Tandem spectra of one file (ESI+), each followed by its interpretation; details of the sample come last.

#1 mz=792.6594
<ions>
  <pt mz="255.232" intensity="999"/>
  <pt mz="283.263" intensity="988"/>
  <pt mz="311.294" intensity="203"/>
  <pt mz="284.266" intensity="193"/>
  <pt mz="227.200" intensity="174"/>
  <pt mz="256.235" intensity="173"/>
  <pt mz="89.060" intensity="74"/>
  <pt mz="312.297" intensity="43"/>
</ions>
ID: [M+NH4]+ of C44H86O10; a weak lead is CCCCCCCCCCCCCCCCCC(=O)OCCOCCOCCOCCOCCOCCOCCOC(=O)CCCCCCCCCCC or something close to it. tR 6.5 min.
Peak formulas, by exact mass: 227.200: C14H27O2+ | 255.232: C16H31O2+ | 283.263: C18H35O2+ | 311.294: C20H39O2+
Possible structures for C44H86O10 [M+NH4]+ (probability): CCCCCCCCCCCCCCCCCC(=O)OCCOCCOCCOCCOCCOCCOCCOC(=O)CCCCCCCCCCC 0.56 | none of these 0.44

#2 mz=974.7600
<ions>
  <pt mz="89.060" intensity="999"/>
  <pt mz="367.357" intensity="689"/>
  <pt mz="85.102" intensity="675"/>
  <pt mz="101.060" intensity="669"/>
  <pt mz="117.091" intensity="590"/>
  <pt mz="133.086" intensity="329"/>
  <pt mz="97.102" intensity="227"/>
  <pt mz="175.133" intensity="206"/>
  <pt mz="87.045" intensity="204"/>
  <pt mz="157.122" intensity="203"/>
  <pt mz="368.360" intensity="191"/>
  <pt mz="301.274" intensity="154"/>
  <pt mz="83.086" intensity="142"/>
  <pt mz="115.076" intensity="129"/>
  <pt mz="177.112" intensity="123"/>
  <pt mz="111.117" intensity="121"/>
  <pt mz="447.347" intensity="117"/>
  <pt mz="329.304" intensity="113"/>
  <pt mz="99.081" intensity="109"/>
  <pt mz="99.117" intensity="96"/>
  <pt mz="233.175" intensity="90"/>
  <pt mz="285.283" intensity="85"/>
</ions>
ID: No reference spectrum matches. No formula scored well. By mass alone: 111.117 C8H15+, 99.117 C7H15+, 97.102 C7H13+, 89.060 C4H9O2+, 87.045 C4H7O2+, 85.102 C6H13+, 83.086 C6H11+. tR 6.6 min.

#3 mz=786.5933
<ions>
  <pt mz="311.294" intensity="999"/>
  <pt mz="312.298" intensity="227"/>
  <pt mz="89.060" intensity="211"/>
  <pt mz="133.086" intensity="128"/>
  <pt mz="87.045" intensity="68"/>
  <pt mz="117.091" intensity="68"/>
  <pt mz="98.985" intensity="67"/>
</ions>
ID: [M+NH4]+ of C40H80O13; a weak lead is CCCCCCCCCCCCCCCCCC(=O)OCCOCCOCCOCCOCCOCCOCCOCCOCCOCCOCCO or something close to it. Likely class: Fatty Acyls. tR 6.8 min.
Peak formulas, by exact mass: 87.045: C4H7O2+ | 89.060: C4H9O2+ | 117.091: C6H13O2+ | 311.294: C20H39O2+
Possible structures for C40H80O13 [M+NH4]+ (probability): CCCCCCCCCCCCCCCCCC(=O)OCCOCCOCCOCCOCCOCCOCCOCCOCCOCCOCCO 0.67 | none of these 0.33

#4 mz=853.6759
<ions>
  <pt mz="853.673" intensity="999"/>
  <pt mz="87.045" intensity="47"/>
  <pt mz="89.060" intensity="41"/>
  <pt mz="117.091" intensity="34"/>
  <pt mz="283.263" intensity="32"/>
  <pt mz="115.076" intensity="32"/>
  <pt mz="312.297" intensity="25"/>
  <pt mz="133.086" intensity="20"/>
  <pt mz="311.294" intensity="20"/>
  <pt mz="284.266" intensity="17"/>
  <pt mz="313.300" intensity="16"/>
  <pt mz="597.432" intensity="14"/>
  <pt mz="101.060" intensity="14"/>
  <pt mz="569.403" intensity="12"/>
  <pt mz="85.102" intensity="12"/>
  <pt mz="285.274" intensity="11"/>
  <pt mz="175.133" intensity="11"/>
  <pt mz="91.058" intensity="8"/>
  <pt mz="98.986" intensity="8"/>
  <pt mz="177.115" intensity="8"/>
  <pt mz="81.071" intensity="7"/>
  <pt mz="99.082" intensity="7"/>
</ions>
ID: [M+Na]+ of C48H94O10; a weak lead is CCCCCCCCCCCCCCCCCC(=O)OCCOCCOCCOCCOCCOCCOCCOC(=O)CCCCCCCCCCCCCCC or something close to it. tR 6.7 min.
Peak formulas, by exact mass: 81.071: C6H9+ | 85.102: C6H13+ | 87.045: C4H7O2+ | 99.082: C6H11O+ | 101.060: C5H9O2+ | 115.076: C6H11O2+ | 117.091: C6H13O2+ | 175.133: C9H19O3+ | 283.263: C18H35O2+ | 311.294: C20H39O2+ | 569.403: C30H58NaO8+ | 597.432: C32H62NaO8+ | 853.673: C48H94NaO10+ (precursor)
Possible structures for C48H94O10 [M+Na]+ (probability): CCCCCCCCCCCCCCCCCC(=O)OCCOCCOCCOCCOCCOCCOCCOC(=O)CCCCCCCCCCCCCCC 0.60 | none of these 0.40

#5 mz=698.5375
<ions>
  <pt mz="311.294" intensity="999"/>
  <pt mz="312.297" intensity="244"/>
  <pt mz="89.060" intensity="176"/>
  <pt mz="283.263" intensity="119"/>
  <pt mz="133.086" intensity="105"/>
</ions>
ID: [M+NH4]+ of C36H72O11; probably CCCCCCCCCCCCCCCCCC(=O)OCCOCCOCCOCCOCCOCCOCCOCCOCCO or a near isomer. Likely class: Fatty Acyls. tR 6.8 min.
Peak formulas, by exact mass: 89.060: C4H9O2+ | 283.263: C18H35O2+ | 311.294: C20H39O2+
Possible structures for C36H72O11 [M+NH4]+ (probability): CCCCCCCCCCCCCCCCCC(=O)OCCOCCOCCOCCOCCOCCOCCOCCOCCO 0.73 | none of these 0.27

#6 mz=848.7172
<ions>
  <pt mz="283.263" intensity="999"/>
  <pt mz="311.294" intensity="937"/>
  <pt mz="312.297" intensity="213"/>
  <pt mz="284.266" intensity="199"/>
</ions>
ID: [M+NH4]+ of C48H94O10; probably CCCCCCCCCCCCCCCCCC(=O)OCCOCCOCCOCCOCCOCCOCCOC(=O)CCCCCCCCCCCCCCC or a near isomer. Likely class: Glycerolipids. tR 6.9 min.
Peak formulas, by exact mass: 283.263: C18H35O2+ | 311.294: C20H39O2+
Possible structures for C48H94O10 [M+NH4]+ (probability): CCCCCCCCCCCCCCCCCC(=O)OCCOCCOCCOCCOCCOCCOCCOC(=O)CCCCCCCCCCCCCCC 0.75 | none of these 0.25

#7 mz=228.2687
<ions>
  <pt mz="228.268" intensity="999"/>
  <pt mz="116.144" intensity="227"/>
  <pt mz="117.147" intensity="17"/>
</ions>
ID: Composition C15H34N+; not identified further. Likely class: Organonitrogen compounds. This scan alone may not settle the call. tR 6.9 min.
Peak formulas, by exact mass: 116.144: C7H18N+ (loss of C8H16) | 228.268: C15H34N+ (precursor)

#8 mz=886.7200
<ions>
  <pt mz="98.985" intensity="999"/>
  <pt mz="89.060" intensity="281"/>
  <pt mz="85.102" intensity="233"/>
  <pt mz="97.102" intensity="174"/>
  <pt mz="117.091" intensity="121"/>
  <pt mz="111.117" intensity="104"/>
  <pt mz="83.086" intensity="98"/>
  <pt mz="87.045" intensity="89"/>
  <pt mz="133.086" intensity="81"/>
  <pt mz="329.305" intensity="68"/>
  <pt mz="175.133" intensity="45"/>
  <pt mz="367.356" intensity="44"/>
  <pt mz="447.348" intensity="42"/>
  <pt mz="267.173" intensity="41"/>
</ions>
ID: Ion formula probably C47H100NO13+. This scan alone may not settle the call. Much of the strong signal is not assigned to this ion. tR 6.8 min.

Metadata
Sample origin: Homo sapiens
Mass spectrometer: Q Exactive
Study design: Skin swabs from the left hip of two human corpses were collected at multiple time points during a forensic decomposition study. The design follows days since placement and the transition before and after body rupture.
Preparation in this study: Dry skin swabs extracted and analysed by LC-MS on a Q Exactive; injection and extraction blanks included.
Time: 6 days since placement
Material: skin swab, left hip (dry swab)
Clinical group: post rupture
Title: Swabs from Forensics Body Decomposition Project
